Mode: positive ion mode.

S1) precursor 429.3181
56.0500/0.04, 69.0701/0.04 C5H9+, 74.0240/0.04, 81.0701/0.04 C6H9+, 95.0856/0.06 C7H11+, 109.1011/0.04 C8H13+, 115.0366/0.33 C3H8NaO3+, 120.0807/0.03, 151.0755/0.07 C9H11O2+, 165.0909/0.06 C10H13O2+, 166.0532/0.08, 271.2058/0.06, 366.3011/0.08, 429.3186/1.00 C22H46NaO6+ precursor
Result: C22H46NaO6+; most likely C22H46O6 as [M+Na]+. No structure assigned. This scan alone may not settle the call. Retention 324 s.

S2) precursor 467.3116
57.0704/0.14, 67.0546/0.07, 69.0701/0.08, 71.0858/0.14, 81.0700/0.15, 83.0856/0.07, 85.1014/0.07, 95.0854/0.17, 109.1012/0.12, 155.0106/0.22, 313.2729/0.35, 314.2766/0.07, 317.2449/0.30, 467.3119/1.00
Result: By mass alone: 109.1012 C8H13+, 95.0854 C7H11+, 85.1014 C6H13+, 83.0856 C6H11+, 81.0700 C6H9+, 71.0858 C5H11+, 69.0701 C5H9+, 67.0546 C5H7+, 57.0704 C4H9+. No formula scored well. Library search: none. Retention 324 s.

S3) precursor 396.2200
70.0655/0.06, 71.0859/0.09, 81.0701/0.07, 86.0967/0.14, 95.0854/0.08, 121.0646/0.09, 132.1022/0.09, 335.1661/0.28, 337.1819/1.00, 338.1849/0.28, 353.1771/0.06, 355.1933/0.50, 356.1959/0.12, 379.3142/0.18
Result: Candidate ion formulas, none certain: C21H34NO4S+ (score 0.74, explains 79%). Top candidate: [M+H]+ of C21H33NO4S. If C21H34NO4S+: main product ions: 355.1933 C19H31O4S+, 353.1771 C19H29O4S+, 337.1819 C19H29O3S+, 335.1661 C19H27O3S+, 132.1022 C6H14NO2+, 121.0646 C8H9O+, 95.0854 C7H11+, 86.0967 C5H12N+, 81.0701 C6H9+, 71.0859 C5H11+, 70.0655 C4H8N+. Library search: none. Retention 325 s.

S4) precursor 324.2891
57.0704/0.12 C4H9+, 62.0605/1.00 C2H8NO+, 67.0546/0.08 C5H7+, 69.0702/0.11 C5H9+, 71.0858/0.10 C5H11+, 81.0700/0.16 C6H9+, 83.0856/0.12 C6H11+, 95.0855/0.15 C7H11+, 97.1012/0.09 C7H13+, 109.1012/0.09 C8H13+, 135.1167/0.07 C10H15+ (C10H23NO2 lost), 247.2417/0.10 C18H31+ (C2H7NO2 lost), 265.2522/0.09 C18H33O+ (C2H5NO lost), 324.2892/0.10 C20H38NO2+ precursor
Result: Tentatively the lipid NAE 18:2 (C20H37NO2, [M+H]+). Retention 325 s.

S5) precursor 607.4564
67.0546/0.05 C5H7+, 81.0700/0.07 C6H9+, 93.0701/0.05 C7H9+, 95.0856/0.08 C7H11+, 97.1013/0.04 C7H13+, 107.0858/0.04 C8H11+, 109.1015/0.05 C8H13+, 125.0962/0.03 C8H13O+, 167.0701/0.06 C9H11O3+, 277.2169/0.04 C18H29O2+, 293.2088/0.07 C16H30NaO3+, 337.2345/0.52 C18H34NaO4+, 338.2373/0.08, 607.4556/1.00 C34H64NaO7+ precursor
Result: Tentative composition C34H64NaO7+. Retention 325 s.

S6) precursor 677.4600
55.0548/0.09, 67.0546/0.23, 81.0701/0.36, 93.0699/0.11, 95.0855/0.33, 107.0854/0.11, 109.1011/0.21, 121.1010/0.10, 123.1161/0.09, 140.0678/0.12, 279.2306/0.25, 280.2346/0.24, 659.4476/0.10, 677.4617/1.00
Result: Mass differences fit H2O to 659.4476. By mass alone: 109.1011 C8H13+, 107.0854 C8H11+, 95.0855 C7H11+, 93.0699 C7H9+, 81.0701 C6H9+, 67.0546 C5H7+, 55.0548 C4H7+. No formula scored well. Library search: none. Retention 325 s.

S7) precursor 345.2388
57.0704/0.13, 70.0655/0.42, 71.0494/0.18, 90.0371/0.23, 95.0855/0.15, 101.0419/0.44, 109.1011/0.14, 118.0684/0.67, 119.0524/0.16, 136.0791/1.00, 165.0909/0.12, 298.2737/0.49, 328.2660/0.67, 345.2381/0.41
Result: By mass alone: 109.1011 C8H13+, 95.0855 C7H11+, 70.0655 C4H8N+, 57.0704 C4H9+. No formula scored well. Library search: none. Retention 326 s.

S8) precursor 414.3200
71.0859/0.47 C5H11+, 81.0701/0.53 C6H9+, 85.0285/0.38 C4H5O2+, 86.0967/0.34 C5H12N+, 89.0597/0.73, 95.0854/0.52 C7H11+, 107.0856/0.33 C8H11+, 109.1012/0.38 C8H13+, 121.0647/0.77 C8H9O+, 121.1012/0.34, 133.0858/0.40, 165.0910/1.00 C10H13O2+, 255.2101/0.55, 271.1538/0.97 C14H23O5+ (C9H21N lost)
Result: Tentative composition C23H44NO5+. Retention 326 s.

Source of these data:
Sample origin: Mus musculus
MS platform: Q Exactive
Study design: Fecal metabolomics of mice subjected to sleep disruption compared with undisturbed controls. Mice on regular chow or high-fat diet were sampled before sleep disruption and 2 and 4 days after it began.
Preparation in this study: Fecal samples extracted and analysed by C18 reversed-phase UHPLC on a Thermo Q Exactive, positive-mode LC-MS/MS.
Medium: regular chow diet
Method: C18 RP UHPLC, Q Exactive, positive mode
Strain: C57BL/6N
Treatment: control (no sleep disruption)
Material: feces
Time: before sleep disruption
Latitude and longitude as deposited: 42.06 N, 87.67 W
Study: ONR MouseStudy
MassIVE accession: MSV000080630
